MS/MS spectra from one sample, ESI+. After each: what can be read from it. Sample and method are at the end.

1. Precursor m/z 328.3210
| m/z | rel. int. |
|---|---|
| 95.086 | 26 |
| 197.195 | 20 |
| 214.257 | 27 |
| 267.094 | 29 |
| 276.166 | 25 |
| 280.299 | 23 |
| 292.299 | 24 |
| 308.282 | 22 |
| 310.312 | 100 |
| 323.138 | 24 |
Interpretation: Likely formula C20H41NO2 ([M+H]+, ion C20H42NO2+). Retention 6.3 min.

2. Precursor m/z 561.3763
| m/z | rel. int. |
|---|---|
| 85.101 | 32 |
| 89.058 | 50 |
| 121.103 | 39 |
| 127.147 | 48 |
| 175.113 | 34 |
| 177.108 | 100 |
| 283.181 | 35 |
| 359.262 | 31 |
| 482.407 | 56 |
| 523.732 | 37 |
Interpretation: Low-mass fragments fit 127.147 C9H19+, 85.101 C6H13+. Retention 6.4 min.

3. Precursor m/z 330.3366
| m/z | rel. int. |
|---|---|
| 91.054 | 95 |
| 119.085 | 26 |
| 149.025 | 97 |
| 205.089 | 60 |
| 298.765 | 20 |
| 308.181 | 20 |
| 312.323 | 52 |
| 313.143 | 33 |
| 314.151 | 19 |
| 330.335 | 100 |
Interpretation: Ion formula probably C20H44NO2+. Retention 6.4 min.

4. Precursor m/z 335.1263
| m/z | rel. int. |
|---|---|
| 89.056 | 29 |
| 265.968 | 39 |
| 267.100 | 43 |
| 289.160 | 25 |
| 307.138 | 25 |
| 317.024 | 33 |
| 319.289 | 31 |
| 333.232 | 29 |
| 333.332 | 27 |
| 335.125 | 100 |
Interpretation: Composition C19H20NaO4+; not identified further. This ion alone may not settle the call. Retention 6.5 min.

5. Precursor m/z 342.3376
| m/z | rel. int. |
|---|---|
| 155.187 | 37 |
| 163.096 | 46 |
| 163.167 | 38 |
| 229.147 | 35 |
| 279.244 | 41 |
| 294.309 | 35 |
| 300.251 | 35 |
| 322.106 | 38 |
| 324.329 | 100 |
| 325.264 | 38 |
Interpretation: Ion formula probably C21H44NO2+. Much of the strong signal is not assigned to this ion. Retention 6.6 min.

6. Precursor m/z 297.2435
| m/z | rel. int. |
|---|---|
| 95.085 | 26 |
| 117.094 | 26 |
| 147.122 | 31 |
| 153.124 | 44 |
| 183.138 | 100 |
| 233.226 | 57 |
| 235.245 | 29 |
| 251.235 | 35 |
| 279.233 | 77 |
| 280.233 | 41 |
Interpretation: Ion formula probably C18H33O3+. Much of the strong signal is not assigned to this ion. Retention 6.6 min.

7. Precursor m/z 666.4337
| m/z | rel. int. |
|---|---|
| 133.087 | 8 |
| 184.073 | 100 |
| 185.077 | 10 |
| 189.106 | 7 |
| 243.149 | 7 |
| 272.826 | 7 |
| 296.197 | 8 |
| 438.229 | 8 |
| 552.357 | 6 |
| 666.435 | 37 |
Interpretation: Ion formula probably C33H65NO10P+. A better scan would help confirm this. Retention 6.6 min.
Assigned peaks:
- 133.087: C6H13O3+
- 184.073: C5H15NO4P+
- 296.197: C13H31NO4P+
- 666.435: C33H65NO10P+ (precursor)

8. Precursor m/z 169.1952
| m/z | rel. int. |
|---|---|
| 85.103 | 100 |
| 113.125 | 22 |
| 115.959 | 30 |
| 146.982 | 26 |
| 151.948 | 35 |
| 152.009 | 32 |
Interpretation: Ion formula probably C12H25+. A better scan would help confirm this. Much of the strong signal is not assigned to this ion. Retention 6.7 min.

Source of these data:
Organism: Homo sapiens
Mass spectrometer: maXis
This injection: treatment: no beauty products; material: skin swab, Foot; clinical group: healthy; method: C18 positive ESI, maXis Q-TOF; time: week 1.5
Dataset: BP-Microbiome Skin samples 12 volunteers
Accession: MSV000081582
